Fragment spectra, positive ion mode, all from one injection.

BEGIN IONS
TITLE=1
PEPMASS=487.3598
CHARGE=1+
57.071 6 C4H9+
59.061 7
71.086 1 C5H11+
74.097 6
80.949 1
88.113 3
89.060 1
102.128 1
109.102 1 C8H13+
111.045 1 C6H7O2+
127.112 4 C8H15O+
133.101 1 C10H13+
327.253 13 C17H36NaO4+
487.361 100 precursor
END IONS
Ion C25H52NaO7+, likely [M+Na]+ of C25H52O7; structure open. This ion alone may not settle the call. It comes off at 1.8 min.

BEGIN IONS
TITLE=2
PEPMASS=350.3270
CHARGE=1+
57.071 2
59.061 3
89.060 71
107.071 4 C4H11O3+
133.086 10
151.097 100 C6H15O4+
152.100 5
END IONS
Tentatively 2-[2-(2-tridecoxyethoxy)ethoxy]ethanol, CCCCCCCCCCCCCOCCOCCOCCO or a related isomer (C19H40O4, [M+NH4]+). It comes off at 2.0 min.
Possible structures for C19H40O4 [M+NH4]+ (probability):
- 2-[2-(2-tridecoxyethoxy)ethoxy]ethanol, CCCCCCCCCCCCCOCCOCCOCCO 0.50
- 2-[2-(2-tridecan-2-yloxyethoxy)ethoxy]ethanol, CCCCCCCCCCCC(C)OCCOCCOCCO 0.09
- something else 0.41

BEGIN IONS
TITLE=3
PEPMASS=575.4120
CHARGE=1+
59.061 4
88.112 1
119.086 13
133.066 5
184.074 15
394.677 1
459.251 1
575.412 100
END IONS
By mass alone: 119.086 C9H11+, 88.112 C5H14N+, 59.061 C2H7N2+. No formula scored well. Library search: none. It comes off at 1.8 min.

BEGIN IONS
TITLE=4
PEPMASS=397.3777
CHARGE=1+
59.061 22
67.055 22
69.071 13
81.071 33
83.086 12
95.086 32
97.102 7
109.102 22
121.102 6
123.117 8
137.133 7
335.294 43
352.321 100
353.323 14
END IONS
Mass differences fit C2H7N to 352.321. By mass alone: 137.133 C10H17+, 123.117 C9H15+, 121.102 C9H13+, 109.102 C8H13+, 97.102 C7H13+, 95.086 C7H11+, 83.086 C6H11+, 81.071 C6H9+, 69.071 C5H9+, 67.055 C5H7+, 59.061 C2H7N2+. Formula candidates: C24H49N2O2+ 0.25. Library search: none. It comes off at 1.7 min.

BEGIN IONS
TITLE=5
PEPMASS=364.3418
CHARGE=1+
57.071 45 C4H9+
71.086 12 C5H11+
89.060 97
127.112 8 C8H15O+
128.116 9
133.086 27
151.097 100 C6H15O4+
169.026 20
195.123 32
196.127 9
201.149 26
202.152 47
203.154 11
328.257 28
END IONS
Tentatively 2-[2-(2-tetradecoxyethoxy)ethoxy]ethanol, CCCCCCCCCCCCCCOCCOCCOCCO or a related isomer (C20H42O4, [M+NH4]+). It comes off at 1.7 min.
Possible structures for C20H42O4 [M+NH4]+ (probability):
- 2-[2-(2-tetradecoxyethoxy)ethoxy]ethanol, CCCCCCCCCCCCCCOCCOCCOCCO 0.54
- 2-[2-(2-tetradecan-2-yloxyethoxy)ethoxy]ethanol, CCCCCCCCCCCCC(C)OCCOCCOCCO 0.04
- something else 0.42

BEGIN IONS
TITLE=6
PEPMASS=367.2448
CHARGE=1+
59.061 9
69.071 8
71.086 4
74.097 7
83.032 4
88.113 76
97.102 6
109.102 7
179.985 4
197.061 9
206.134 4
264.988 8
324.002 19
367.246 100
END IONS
Ion formula probably C19H36NaO5+. This ion alone may not settle the call. It comes off at 1.8 min.

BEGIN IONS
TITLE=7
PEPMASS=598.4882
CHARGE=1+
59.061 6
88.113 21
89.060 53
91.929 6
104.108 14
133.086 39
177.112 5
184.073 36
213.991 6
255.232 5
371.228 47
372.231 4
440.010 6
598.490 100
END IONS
By mass alone: 104.108 C5H14NO+, 89.060 C4H9O2+, 88.113 C5H14N+, 59.061 C2H7N2+. Often a marker: 104.108 (choline), 89.060 (polyethylene glycol unit); isomers are possible. No formula scored well. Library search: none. It comes off at 1.7 min.

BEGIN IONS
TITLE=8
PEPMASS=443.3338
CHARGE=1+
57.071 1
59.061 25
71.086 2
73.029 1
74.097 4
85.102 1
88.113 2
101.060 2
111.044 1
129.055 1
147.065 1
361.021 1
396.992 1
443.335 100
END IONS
Ion formula C23H48NaO6+; adduct and structure open. This ion alone may not settle the call. It comes off at 1.9 min.

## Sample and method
Organism or sample type: Homo sapiens
Study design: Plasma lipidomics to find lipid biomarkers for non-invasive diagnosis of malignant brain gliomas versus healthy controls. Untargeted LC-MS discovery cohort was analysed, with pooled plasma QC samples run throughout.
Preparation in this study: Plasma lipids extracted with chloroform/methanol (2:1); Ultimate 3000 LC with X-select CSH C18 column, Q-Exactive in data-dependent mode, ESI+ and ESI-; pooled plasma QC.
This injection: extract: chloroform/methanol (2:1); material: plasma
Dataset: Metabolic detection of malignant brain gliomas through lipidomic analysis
